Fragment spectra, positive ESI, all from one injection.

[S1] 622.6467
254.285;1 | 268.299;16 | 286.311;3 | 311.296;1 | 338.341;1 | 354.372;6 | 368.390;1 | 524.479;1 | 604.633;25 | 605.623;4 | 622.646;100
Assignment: Neutral losses: H2O to 604.633. Ion C41H84NO2+, likely [M+H]+ of C41H83NO2; structure open. Likely class: Fatty Acyls. Estimated probability 0.97. It comes off at 9.1 min.
Structure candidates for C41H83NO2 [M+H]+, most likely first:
0.19 CCCCCCCCCCCCCCCCCCCCCCC(=O)NC(C)C(O)CCCCCCCCCCCCCCC (in silico)
0.81 other

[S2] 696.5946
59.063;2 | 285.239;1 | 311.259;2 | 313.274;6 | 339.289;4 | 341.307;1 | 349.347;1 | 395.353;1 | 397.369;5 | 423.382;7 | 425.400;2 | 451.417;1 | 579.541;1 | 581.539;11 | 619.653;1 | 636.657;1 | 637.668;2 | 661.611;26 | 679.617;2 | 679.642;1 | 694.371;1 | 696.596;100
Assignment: Ion formula C45H78NO4+; adduct and structure open. A better scan would help confirm this. Estimated probability 0.94. It comes off at 9.2 min.

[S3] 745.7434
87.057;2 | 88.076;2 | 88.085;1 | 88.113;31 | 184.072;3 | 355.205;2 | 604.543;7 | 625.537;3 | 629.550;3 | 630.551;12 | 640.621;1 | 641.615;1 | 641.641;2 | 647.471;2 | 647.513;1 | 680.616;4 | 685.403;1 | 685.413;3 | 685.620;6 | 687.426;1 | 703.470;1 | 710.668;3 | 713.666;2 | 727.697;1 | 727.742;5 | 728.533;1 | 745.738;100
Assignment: Small ions: 88.113 C5H14N+, 88.076 C4H10NO+. It comes off at 9.2 min.

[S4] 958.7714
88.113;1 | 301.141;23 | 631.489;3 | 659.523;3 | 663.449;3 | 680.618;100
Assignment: Best ion formula, uncertain: C56H105NNaO9+. Another ion of the same compound would help confirm this. Estimated probability 0.67. It comes off at 9.3 min.

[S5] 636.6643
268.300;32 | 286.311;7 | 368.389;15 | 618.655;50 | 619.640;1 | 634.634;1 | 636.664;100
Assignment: Neutral losses: H2O to 618.655. Peaks explained: 618.655 C42H84NO+, 368.389 C24H50NO+, 286.311 C18H40NO+, 268.300 C18H38N+. [M+H]+ of C42H85NO2; a weak lead is N-[(2S,3R)-3-hydroxyoctadecan-2-yl]tetracosanamide, CCCCCCCCCCCCCCCCCCCCCCCC(=O)NC(C)C(O)CCCCCCCCCCCCCCC or something close to it. Estimated probability 0.53. It comes off at 9.3 min.
Structure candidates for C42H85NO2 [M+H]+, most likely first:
0.53 N-[(2S,3R)-3-hydroxyoctadecan-2-yl]tetracosanamide, CCCCCCCCCCCCCCCCCCCCCCCC(=O)NC(C)C(O)CCCCCCCCCCCCCCC
0.05 N-(1-hydroxyoctadecan-2-yl)tetracosanamide, CCCCCCCCCCCCCCCCCCCCCCCC(=O)NC(CO)CCCCCCCCCCCCCCCC
0.42 other

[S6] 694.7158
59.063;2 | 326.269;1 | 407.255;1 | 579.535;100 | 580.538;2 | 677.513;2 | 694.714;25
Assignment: Likely inorganic or metal-containing ion. Estimated probability 0.80. It comes off at 9.3 min.

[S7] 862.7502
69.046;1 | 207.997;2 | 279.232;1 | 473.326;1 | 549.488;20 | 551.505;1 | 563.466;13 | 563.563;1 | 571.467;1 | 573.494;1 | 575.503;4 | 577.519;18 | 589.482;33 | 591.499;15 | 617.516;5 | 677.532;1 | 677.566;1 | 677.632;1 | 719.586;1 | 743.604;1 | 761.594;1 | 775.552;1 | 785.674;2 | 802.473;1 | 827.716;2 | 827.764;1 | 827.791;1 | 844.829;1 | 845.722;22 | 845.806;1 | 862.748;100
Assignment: Neutral losses: NH3 to 845.722. Ion C53H100NO7+, likely [M+NH4]+ of C53H96O7; structure open. Likely class: Glycerolipids. Estimated probability 0.97. It comes off at 9.4 min.

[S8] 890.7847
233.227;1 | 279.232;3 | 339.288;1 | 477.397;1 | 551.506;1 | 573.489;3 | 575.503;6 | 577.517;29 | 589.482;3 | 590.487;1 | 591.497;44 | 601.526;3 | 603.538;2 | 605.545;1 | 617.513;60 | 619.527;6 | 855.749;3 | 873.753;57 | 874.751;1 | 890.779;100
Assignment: Neutral losses: NH3 to 873.753. Fragments: 873.753 C55H101O7+, 617.513 C39H69O5+. Best ion formula, uncertain: C55H104NO7+. It comes off at 9.6 min.

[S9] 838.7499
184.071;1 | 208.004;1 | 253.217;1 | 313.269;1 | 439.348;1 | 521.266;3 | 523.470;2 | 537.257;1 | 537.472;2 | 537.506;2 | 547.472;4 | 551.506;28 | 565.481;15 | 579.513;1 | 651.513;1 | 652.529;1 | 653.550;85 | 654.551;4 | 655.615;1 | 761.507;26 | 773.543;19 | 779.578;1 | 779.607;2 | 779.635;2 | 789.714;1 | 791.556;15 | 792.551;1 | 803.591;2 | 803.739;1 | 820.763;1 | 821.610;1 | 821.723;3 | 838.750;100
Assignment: Fragment formulas: 565.481 C35H65O5+, 551.506 C35H67O4+. Best ion formula, uncertain: C51H100NO7+. It comes off at 9.6 min.

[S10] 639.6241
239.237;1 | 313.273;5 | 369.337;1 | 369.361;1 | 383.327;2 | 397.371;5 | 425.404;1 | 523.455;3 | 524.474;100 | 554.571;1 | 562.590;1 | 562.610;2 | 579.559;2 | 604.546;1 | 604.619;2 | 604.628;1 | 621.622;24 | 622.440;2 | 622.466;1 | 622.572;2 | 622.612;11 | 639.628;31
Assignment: Best ion formula, uncertain: C41H83O4+. A better scan would help confirm this. Much of the strong signal is not assigned to this ion. It comes off at 9.6 min.

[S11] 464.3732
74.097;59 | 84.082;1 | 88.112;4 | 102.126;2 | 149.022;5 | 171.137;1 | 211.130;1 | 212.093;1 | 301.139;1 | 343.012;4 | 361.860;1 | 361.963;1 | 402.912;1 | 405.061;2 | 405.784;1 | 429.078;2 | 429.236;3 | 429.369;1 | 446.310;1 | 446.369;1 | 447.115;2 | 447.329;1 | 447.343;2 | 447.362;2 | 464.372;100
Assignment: Main product ions: 149.022 C8H5O3+, 88.112 C5H14N+, 74.097 C4H12N+. Best ion formula, uncertain: C28H50NO4+. Likely class: Steroids and steroid derivatives. Estimated probability 0.76. It comes off at 9.8 min.

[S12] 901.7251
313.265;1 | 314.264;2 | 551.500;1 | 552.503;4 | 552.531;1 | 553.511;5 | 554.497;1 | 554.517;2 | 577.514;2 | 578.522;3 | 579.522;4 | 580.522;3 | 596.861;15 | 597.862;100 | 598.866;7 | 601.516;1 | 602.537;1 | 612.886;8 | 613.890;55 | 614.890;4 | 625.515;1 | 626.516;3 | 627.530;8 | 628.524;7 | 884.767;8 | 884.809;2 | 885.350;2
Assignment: Ion formula C57H98NaO6+; adduct and structure open. Another ion of the same compound would help confirm this. Much of the strong signal is not assigned to this ion. It comes off at 10.3 min.

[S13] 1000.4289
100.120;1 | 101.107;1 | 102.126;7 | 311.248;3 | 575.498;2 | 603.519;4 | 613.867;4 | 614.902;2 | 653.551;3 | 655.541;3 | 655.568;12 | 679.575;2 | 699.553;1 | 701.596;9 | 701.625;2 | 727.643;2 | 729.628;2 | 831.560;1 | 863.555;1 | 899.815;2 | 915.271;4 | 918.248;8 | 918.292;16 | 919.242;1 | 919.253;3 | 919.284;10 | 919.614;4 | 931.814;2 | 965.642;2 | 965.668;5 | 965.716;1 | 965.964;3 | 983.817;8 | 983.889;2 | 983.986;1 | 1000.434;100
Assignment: Small ions: 102.126 C6H16N+, 101.107 C5H13N2+. It comes off at 10.5 min.

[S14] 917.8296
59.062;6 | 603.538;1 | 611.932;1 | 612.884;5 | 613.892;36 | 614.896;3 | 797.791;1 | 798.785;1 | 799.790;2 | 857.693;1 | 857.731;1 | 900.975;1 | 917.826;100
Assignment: Best ion formula, uncertain: C57H109N2O6+. Another ion of the same compound would help confirm this. It comes off at 10.6 min.

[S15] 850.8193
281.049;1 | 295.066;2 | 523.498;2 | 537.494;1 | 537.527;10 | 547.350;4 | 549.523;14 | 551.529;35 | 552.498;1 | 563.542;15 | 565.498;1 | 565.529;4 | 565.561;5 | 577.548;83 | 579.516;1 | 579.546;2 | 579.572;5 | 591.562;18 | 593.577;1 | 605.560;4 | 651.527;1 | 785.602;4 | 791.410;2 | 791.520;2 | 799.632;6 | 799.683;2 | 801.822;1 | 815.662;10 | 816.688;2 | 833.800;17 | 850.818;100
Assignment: Peaks explained: 833.800 C54H105O5+, 579.572 C38H75O3+, 563.542 C37H71O3+, 549.523 C36H69O3+, 537.527 C35H69O3+. Ion formula C54H108NO5+; adduct and structure open. Likely class: Glycerolipids. Estimated probability 0.93. It comes off at 11.0 min.

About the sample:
Source: Mus musculus
Sample: genotype: wild type; method: QTOF positive mode; treatment: BSA (control); material: macrophages
Project: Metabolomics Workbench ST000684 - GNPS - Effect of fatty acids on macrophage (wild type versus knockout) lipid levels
